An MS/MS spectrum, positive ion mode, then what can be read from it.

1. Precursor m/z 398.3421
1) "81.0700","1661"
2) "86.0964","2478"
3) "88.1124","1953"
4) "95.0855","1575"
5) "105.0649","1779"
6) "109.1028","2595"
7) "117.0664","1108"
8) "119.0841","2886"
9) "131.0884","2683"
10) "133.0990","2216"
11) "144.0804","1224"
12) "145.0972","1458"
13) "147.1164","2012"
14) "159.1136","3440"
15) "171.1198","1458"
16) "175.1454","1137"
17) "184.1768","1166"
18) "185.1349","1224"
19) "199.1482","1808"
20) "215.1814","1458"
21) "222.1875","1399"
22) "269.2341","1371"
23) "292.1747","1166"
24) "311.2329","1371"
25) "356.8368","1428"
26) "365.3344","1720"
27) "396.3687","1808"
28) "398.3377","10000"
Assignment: Best ion formula, uncertain: C27H44NO+. Much of the strong signal is not assigned to this ion. Retention 10.4 min.

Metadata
Organism or sample type: Mus musculus
Acquired on: maXis
Preparation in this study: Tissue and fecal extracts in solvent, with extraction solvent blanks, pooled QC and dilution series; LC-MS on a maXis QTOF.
Sample: treatment: Streptococcus with saline; material: feces
Project: CalTech murine model autism study
